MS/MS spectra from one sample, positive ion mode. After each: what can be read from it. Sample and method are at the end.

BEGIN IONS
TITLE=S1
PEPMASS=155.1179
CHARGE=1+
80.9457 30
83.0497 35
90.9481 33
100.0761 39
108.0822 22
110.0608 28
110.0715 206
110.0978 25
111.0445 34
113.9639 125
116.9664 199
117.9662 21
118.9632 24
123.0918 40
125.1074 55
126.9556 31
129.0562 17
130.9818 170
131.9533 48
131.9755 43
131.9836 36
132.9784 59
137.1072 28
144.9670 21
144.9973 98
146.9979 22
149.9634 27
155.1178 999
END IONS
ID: Likely formula C8H14N2O ([M+H]+, ion C8H15N2O+). Eluted at 0.5 min.

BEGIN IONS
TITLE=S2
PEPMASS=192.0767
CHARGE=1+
87.0453 57 C4H7O2+
104.0509 74 C7H6N+
106.0655 142 C7H8N+
107.0743 57
107.9613 98
121.0777 117 C7H9N2+
123.0920 131
124.0770 61 C7H10NO+
133.0774 57
134.0474 172
135.0457 252 C8H7O2+
141.9706 81
142.9801 71
143.0039 68
147.0553 139 C8H7N2O+
149.0708 999 C8H9N2O+
150.0748 96
150.1045 109
165.1045 67
170.9137 209
170.9730 164
170.9996 76
175.0502 646 C9H7N2O2+
175.0863 496
176.0553 66
176.0844 182
188.9244 878
192.0766 795 precursor
END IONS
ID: Likely formula C9H9N3O2 ([M+H]+, ion C9H10N3O2+). Eluted at 0.5 min.

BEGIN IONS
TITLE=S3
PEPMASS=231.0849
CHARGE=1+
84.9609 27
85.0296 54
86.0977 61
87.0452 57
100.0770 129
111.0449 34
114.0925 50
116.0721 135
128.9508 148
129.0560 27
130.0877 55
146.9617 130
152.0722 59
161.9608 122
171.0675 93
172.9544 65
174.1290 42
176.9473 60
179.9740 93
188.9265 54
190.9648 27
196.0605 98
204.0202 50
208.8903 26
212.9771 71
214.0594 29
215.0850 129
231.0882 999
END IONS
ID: The ion is C9H12N4NaO2+. Another ion of the same compound would help confirm this. Eluted at 0.4 min.

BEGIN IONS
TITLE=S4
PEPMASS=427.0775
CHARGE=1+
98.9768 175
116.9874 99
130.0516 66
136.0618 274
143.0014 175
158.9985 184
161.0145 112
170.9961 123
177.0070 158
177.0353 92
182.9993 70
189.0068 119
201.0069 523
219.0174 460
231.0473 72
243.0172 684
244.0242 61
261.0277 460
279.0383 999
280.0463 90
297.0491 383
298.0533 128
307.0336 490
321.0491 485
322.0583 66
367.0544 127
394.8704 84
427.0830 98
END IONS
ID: Candidate ion formulas, none certain: C12H21N4O9P2+ (100% of fragment height). Neutral losses: C2H4O2 to 367.0544. Eluted at 0.4 min.

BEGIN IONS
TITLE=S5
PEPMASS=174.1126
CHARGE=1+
84.9602 27
100.0760 140 C5H10NO+
100.9913 23
101.0791 7
102.9706 6
111.0443 9 C6H7O2+
113.9639 6
114.0915 86 C6H12NO+
115.0999 25
116.0707 15 C5H10NO2+
119.0016 16
128.1433 6
128.9507 6
130.0863 8 C6H12NO2+
130.0975 5
146.0810 21 C6H12NO3+
146.9962 8
151.9372 6
155.0700 8
156.0402 9
165.0070 22
174.1123 999 precursor
END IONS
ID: Likely formula C8H15NO3 ([M+H]+, ion C8H16NO3+). Eluted at 0.4 min.

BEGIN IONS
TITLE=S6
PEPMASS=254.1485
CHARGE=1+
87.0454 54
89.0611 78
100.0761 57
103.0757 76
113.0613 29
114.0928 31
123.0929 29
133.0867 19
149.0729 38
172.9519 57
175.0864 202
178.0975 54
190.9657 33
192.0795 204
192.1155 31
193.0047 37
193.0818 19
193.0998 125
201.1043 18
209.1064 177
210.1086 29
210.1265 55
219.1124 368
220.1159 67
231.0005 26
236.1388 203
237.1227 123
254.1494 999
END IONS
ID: Candidate ion formulas, none certain: C12H20N3O3+ (76% of fragment height). Top candidate: [M+H]+ of C12H19N3O3. Under C12H20N3O3+: assigned ions: 237.1227 C12H17N2O3+, 236.1388 C12H18N3O2+, 219.1124 C12H15N2O2+, 201.1043 C12H13N2O+, 178.0975 C9H12N3O+, 175.0864 C10H11N2O+, 123.0929 C7H11N2+, 114.0928 C6H12NO+, 113.0613 C6H9O2+, 103.0757 C5H11O2+, 100.0761 C5H10NO+, 87.0454 C4H7O2+. Neutral losses: NH3 to 237.1227, H2O to 236.1388, H2O + NH3 to 219.1124. Eluted at 0.5 min.

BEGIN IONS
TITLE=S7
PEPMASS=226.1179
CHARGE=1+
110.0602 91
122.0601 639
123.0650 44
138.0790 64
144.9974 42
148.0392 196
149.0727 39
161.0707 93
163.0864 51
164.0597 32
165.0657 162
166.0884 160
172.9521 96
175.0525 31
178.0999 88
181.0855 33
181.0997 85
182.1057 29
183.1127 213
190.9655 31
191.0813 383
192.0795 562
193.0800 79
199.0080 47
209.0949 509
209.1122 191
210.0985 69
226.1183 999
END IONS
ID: Neutral losses: H2O + NH3 to 191.0813, HNCO to 183.1127. Eluted at 0.4 min.

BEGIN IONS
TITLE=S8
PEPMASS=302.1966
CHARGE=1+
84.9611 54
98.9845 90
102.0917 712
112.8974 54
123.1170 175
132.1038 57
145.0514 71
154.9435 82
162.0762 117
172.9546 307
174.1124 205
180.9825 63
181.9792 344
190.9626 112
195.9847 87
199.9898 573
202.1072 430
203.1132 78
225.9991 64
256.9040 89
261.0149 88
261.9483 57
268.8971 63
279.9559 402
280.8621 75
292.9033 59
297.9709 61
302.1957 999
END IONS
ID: Tentative composition C15H28NO5+. This scan alone may not settle the call. Eluted at 0.4 min.

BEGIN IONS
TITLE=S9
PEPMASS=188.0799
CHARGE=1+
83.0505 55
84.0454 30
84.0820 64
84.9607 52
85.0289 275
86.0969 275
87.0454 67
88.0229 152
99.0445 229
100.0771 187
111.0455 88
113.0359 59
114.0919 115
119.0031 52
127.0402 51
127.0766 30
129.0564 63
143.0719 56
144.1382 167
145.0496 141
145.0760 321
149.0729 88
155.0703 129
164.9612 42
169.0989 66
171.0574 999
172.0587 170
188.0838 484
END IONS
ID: Fragments with one fitting formula: 111.0455 C6H7O2+, 84.0820 C5H10N+, 83.0505 C5H7O+. Eluted at 0.5 min.

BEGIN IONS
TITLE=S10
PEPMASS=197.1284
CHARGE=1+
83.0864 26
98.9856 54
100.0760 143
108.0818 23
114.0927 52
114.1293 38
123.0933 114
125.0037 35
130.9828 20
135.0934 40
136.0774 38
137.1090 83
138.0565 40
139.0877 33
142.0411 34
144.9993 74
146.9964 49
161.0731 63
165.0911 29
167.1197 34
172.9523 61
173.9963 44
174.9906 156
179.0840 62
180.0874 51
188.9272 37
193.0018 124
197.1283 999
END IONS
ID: Tentative composition C10H17N2O2+. Eluted at 0.5 min.

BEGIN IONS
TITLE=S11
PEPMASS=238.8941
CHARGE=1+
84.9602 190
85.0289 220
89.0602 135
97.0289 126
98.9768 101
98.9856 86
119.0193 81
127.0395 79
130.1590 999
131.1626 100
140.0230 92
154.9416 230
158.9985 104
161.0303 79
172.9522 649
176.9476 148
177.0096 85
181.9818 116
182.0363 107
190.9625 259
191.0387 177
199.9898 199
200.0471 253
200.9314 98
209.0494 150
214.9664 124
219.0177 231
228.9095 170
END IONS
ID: Likely inorganic or metal-containing ion. This scan alone may not settle the call. Eluted at 0.4 min.

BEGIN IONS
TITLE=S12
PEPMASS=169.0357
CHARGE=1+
84.9603 10
96.0196 7
98.0352 27 C3H4N3O+
98.9845 9
99.0191 7
100.9913 44
116.9664 15
119.0017 44
119.9509 6
125.1072 7
126.0299 123 C4H4N3O2+
126.9556 10
127.0338 6
128.9857 10
130.9818 29
132.9777 6
136.9311 9
137.0120 6
141.0406 279 C4H5N4O2+
142.0455 10
144.0403 10
144.9974 47
145.9977 10
146.9948 50
152.0089 73
154.9414 30
165.0067 45
169.0354 999 precursor
END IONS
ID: Tentatively Uric acid, O=c1[nH]c(=O)c2[nH]c(O)nc2[nH]1 or a related isomer (C5H4N4O3, [M+H]+). This scan alone may not settle the call. Eluted at 0.4 min.

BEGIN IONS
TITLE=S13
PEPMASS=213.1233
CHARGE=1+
83.0499 19
84.9610 30
87.0454 33 C4H7O2+
88.0771 27 C4H10NO+
90.9487 15
100.0769 13
110.0728 32
111.0456 41 C6H7O2+
113.9652 187
116.0708 640 C5H10NO2+
117.0741 49
122.0616 12
123.0929 13
125.0607 14
128.9524 115
129.0561 28 C6H9O3+
131.9759 93
144.9988 14
146.9633 74
149.9624 22
154.9431 21
155.0705 82
172.9527 63
174.9837 16
176.9396 14
190.9659 36
208.9613 14
213.1231 999 precursor
END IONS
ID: Tentatively Pro-Pro, O=C(O)C1CCCN1C(=O)C1CCCN1 or a related isomer (C10H16N2O3, [M+H]+). Likely class: Carboxylic acids and derivatives. Eluted at 0.4 min.
Candidates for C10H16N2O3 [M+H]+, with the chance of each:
  Pro-Pro, O=C(O)C1CCCN1C(=O)C1CCCN1, p=35%
  other, p=65%

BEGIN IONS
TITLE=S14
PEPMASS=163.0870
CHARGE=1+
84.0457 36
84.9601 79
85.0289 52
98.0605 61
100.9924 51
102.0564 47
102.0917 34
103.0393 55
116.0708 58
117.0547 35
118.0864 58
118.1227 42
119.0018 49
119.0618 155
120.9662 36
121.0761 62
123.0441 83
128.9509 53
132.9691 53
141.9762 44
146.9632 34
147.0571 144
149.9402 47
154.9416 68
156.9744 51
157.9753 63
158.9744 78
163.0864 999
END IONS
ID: Tentative composition C9H11N2O+. Eluted at 0.4 min.

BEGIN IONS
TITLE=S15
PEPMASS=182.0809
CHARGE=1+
91.0547 78 C7H7+ benzyl/tropylium
95.0496 35
113.9639 345
116.9663 113
119.0493 233 C8H7O+
122.0602 260 C7H8NO+
123.0442 391 C7H7O2+
123.0916 23
124.0475 38
130.9818 146
131.9741 162
136.0756 999 C8H10NO+ tyrosine immonium
137.0705 67
137.0791 102
138.0790 36
139.0866 76
141.9585 57
144.9973 102
147.0439 195 C9H7O2+
156.9974 54
159.0130 723
159.9691 76
160.0134 76
161.0091 37
165.0543 409 C9H9O3+
165.0660 243
166.0577 46
182.0804 35 precursor
END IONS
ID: [M+H]+ of C9H11NO3, probably Tyrosine, NC(Cc1ccc(O)cc1)C(=O)O. Likely class: Carboxylic acids and derivatives. Eluted at 0.4 min.
Candidates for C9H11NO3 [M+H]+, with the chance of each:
  Tyrosine, NC(Cc1ccc(O)cc1)C(=O)O, p=83%
  other, p=17%

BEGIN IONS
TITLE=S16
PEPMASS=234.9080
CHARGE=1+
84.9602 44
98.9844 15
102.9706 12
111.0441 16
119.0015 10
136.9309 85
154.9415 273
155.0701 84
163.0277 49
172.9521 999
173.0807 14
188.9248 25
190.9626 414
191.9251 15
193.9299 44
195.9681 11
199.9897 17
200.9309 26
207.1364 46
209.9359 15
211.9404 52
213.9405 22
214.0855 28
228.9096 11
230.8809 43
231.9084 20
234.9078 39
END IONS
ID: Likely inorganic or metal-containing ion. Eluted at 0.4 min.

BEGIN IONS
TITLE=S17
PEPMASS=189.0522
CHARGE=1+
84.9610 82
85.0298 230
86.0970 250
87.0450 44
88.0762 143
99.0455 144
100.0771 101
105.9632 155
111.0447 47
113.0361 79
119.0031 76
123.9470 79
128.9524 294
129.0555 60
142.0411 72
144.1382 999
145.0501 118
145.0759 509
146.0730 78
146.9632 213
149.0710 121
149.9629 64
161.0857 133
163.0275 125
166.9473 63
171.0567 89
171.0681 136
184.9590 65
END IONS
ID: Fragments with one fitting formula: 99.0455 C5H7O2+, 85.0298 C4H5O2+. Eluted at 0.5 min.

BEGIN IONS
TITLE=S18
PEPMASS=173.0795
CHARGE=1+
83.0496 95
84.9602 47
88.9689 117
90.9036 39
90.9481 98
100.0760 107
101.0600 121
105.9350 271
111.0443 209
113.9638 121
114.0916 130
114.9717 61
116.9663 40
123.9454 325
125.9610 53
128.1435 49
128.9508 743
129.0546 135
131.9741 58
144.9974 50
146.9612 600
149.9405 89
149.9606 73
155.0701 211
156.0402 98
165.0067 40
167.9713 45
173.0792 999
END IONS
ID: No annotation. Eluted at 0.4 min.

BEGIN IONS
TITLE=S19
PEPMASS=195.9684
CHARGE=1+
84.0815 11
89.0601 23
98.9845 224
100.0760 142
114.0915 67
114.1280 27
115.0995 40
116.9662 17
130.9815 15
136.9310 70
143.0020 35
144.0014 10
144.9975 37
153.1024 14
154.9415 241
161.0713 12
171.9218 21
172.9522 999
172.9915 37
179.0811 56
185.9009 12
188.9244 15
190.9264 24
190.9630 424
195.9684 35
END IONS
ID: Likely inorganic or metal-containing ion. Eluted at 0.4 min.

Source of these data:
Sample origin: Homo sapiens
Acquired on: Q Exactive
Preparation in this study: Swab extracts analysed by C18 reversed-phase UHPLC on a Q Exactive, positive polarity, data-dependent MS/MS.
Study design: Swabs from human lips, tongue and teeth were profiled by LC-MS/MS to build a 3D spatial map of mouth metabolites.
Material: mouth swab
Method: C18 RP-UHPLC, Q Exactive, positive mode
Data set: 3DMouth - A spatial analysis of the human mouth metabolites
Tags: Human, Swab, Mouth, Teeth
